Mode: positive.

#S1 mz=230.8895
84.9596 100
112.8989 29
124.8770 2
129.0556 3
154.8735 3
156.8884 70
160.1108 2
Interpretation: Likely inorganic or metal-containing ion.

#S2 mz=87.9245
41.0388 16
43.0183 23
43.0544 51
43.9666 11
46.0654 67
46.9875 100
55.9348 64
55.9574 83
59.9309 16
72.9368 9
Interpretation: No formula scored well. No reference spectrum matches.

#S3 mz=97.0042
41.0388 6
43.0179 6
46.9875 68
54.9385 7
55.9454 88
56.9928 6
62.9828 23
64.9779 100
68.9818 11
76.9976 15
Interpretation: Likely inorganic or metal-containing ion.

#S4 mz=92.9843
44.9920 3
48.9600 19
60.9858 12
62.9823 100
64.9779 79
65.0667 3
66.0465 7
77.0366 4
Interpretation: Likely inorganic or metal-containing ion.

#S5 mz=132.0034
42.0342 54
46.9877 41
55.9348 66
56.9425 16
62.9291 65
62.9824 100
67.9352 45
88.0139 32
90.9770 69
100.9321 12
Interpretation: Likely inorganic or metal-containing ion.

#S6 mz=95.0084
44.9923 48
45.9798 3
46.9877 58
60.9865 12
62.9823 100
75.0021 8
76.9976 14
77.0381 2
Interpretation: Likely inorganic or metal-containing ion.

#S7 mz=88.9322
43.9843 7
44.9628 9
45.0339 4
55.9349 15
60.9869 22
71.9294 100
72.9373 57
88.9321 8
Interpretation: Likely inorganic or metal-containing ion.

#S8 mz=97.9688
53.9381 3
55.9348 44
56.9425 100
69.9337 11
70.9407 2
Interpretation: Likely inorganic or metal-containing ion.

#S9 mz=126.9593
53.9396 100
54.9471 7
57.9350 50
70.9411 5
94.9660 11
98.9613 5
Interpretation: Likely inorganic or metal-containing ion.

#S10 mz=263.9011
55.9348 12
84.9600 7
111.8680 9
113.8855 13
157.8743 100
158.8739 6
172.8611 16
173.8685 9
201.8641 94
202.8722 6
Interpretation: Likely inorganic or metal-containing ion.

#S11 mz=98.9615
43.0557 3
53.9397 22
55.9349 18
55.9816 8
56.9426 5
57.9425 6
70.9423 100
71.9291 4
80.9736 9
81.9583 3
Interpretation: Likely inorganic or metal-containing ion.

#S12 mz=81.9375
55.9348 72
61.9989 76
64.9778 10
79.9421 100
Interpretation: Likely inorganic or metal-containing ion.

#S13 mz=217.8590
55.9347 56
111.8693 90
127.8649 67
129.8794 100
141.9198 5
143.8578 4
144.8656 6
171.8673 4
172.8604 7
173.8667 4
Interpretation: Likely inorganic or metal-containing ion.

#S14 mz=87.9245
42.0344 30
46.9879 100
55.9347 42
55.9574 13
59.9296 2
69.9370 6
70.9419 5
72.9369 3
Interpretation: Likely inorganic or metal-containing ion.

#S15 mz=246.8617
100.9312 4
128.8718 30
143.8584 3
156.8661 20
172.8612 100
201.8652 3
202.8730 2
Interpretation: Likely inorganic or metal-containing ion.

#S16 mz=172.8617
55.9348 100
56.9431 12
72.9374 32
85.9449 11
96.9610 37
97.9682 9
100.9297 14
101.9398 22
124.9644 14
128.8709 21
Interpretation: Likely inorganic or metal-containing ion.

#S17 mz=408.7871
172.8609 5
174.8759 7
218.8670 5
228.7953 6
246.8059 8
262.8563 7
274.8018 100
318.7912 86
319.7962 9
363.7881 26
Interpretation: Likely inorganic or metal-containing ion.

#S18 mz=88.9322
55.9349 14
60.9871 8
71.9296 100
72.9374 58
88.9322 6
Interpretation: Likely inorganic or metal-containing ion.

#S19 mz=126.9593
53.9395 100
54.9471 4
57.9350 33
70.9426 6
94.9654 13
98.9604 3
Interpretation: Likely inorganic or metal-containing ion.

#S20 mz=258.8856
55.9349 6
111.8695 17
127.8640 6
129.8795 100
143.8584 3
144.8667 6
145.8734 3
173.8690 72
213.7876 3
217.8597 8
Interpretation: Likely inorganic or metal-containing ion.

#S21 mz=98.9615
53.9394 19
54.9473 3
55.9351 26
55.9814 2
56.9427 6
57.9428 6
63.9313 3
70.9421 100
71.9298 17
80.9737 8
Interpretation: Likely inorganic or metal-containing ion.

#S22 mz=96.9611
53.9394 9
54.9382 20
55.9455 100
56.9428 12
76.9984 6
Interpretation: Likely inorganic or metal-containing ion.

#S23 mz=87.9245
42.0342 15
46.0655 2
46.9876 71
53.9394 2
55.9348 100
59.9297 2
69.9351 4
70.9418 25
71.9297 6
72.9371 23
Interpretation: Likely inorganic or metal-containing ion.

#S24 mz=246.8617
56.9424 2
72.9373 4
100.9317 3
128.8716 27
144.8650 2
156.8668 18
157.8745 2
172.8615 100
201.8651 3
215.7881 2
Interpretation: Likely inorganic or metal-containing ion.

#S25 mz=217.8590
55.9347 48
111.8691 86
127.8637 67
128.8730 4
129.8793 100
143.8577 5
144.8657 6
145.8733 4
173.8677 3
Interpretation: Likely inorganic or metal-containing ion.

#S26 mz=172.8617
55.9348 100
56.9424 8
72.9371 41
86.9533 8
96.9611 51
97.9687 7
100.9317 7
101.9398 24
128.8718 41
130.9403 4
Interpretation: Likely inorganic or metal-containing ion.

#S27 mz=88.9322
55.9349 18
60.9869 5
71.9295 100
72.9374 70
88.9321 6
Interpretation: Likely inorganic or metal-containing ion.

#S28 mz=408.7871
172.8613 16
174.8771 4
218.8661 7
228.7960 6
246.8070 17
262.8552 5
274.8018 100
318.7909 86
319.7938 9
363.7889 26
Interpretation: Likely inorganic or metal-containing ion.

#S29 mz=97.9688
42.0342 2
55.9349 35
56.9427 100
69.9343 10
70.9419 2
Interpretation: Likely inorganic or metal-containing ion.

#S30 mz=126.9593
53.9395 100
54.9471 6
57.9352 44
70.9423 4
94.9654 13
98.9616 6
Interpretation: Likely inorganic or metal-containing ion.

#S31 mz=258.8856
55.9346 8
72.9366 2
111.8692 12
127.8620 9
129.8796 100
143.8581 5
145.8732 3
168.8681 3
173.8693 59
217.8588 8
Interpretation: Likely inorganic or metal-containing ion.

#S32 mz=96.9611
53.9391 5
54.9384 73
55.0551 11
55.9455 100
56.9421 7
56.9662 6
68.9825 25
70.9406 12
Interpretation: Likely inorganic or metal-containing ion.

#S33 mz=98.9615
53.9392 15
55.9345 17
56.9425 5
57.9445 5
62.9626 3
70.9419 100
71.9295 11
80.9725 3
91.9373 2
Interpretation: Likely inorganic or metal-containing ion.

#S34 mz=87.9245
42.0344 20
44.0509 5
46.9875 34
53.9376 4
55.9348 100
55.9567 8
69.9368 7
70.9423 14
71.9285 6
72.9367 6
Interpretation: Likely inorganic or metal-containing ion.

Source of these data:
Sample origin: Homo sapiens
Mass spectrometer: 6545 Q-TOF LC/MS
Study: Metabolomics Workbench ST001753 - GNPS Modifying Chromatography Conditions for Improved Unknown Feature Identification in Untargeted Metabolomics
Tags: GNPS
Repository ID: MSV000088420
